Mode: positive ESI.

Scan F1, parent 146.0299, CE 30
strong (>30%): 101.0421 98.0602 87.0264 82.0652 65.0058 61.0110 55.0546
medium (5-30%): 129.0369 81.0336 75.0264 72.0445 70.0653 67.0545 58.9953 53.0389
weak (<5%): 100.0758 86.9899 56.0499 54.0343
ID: No annotation. The spectrum may be mixed. RT = 73 s

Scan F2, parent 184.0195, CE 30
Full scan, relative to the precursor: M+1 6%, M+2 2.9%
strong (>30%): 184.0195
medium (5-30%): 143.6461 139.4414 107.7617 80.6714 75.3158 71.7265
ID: Composition C6H11KNOS+; not identified further. This ion alone may not settle the call. RT = 73 s

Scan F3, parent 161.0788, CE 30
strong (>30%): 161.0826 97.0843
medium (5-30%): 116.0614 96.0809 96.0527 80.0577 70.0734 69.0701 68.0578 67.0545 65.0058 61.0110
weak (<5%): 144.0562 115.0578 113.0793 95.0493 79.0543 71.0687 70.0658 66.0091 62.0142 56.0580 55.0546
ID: Small ions: 96.0809 C6H10N+. The spectrum may be mixed. RT = 71 s

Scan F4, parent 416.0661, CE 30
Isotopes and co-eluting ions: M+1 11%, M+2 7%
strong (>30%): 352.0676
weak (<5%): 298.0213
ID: C17H22NO5S3+; most likely C17H21NO5S3 as [M+H]+. No structure assigned. Likely class: Benzene and substituted derivatives. RT = 73 s.
Fragment ions: 352.0676 C16H18NO4S2+ (loss of CH4OS)

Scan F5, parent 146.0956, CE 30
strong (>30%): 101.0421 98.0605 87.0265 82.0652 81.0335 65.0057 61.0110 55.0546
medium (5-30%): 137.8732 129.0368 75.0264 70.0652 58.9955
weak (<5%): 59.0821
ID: Small ions: 82.0652 C5H8N+, 70.0652 C4H8N+, 55.0546 C4H7+. The spectrum may be mixed. RT = 73 s

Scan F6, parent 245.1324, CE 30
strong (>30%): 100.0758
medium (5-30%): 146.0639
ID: Best ion formula, uncertain: C11H21N2O2S+. RT = 74 s.
Fragment ions: 146.0639 C6H12NOS+ (loss of C5H9NO); 100.0758 C5H10NO+

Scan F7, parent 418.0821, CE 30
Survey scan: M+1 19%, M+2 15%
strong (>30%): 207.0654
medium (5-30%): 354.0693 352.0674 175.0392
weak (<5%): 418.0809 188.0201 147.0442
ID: No annotation. RT = 72 s

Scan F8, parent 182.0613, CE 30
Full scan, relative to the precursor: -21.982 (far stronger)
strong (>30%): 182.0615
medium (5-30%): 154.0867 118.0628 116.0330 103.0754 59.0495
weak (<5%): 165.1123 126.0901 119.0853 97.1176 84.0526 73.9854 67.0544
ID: [M+Na]+ of C7H13NOS; best candidate, uncertain: 6-methylsulfinylhexanenitrile, C[S+]([O-])CCCCCC#N. RT = 72 s

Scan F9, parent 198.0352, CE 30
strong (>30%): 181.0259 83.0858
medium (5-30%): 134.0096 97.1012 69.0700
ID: Composition C7H13KNOS+; not identified further. This ion alone may not settle the call. The spectrum may be mixed. RT = 71 s

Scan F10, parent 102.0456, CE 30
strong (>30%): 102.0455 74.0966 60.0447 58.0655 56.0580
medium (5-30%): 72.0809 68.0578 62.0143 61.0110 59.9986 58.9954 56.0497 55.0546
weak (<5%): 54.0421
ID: No confident match or formula. The spectrum may be mixed. RT = 74 s

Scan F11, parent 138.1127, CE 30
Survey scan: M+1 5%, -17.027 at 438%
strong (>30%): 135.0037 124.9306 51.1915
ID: Composition C5H16NO3+; not identified further. This ion alone may not settle the call. RT = 70 s

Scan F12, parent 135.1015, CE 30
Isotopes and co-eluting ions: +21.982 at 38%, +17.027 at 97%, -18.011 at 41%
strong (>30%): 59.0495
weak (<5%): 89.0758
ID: C6H15O3+; most likely C6H14O3 as [M+H]+. No structure assigned. RT = 75 s.
Fragment ions: 59.0495 C3H7O+ (loss of C3H8O2)
Chance of each structure for C6H14O3 [M+H]+: 1,2,6-Hexanetriol, OCCCCC(O)CO, p=0.16; Diglyme, COCCOCCOC, p=0.10; poly(propylene glycol) macromolecule, CC(O)COC(C)CO, p=0.06; none of these, p=0.68

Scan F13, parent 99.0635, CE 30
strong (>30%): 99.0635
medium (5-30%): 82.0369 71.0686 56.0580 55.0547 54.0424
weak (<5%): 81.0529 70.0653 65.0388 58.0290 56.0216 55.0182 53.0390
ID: Composition C5H8NO+; not identified further. What was isolated is the M+1 isotope of that ion. RT = 74 s

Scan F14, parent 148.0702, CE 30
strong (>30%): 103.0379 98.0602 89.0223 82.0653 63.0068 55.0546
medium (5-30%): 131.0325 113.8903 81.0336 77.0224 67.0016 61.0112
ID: Small ions: 82.0653 C5H8N+. The spectrum may be mixed. RT = 74 s

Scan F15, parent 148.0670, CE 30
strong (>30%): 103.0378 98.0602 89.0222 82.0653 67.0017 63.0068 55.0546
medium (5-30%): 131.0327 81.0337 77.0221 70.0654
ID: Small ions: 70.0654 C4H8N+. The spectrum may be mixed. RT = 73 s

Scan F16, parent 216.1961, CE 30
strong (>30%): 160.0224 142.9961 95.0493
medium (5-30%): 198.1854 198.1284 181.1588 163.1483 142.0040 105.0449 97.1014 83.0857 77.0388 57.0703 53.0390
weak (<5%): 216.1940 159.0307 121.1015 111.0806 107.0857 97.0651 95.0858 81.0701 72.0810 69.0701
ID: Best ion formula, uncertain: C12H26NO2+. Some main peaks are unassigned, so the spectrum may be mixed. The spectrum may be mixed. RT = 71 s

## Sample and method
Sample origin: Arabidopsis thaliana
Mass spectrometer: Thermo Q Exactive HF hybrid Orbitrap
Sample: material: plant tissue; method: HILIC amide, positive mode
Data set: Arabidopsis Nit1 knockout metabolomics
Repository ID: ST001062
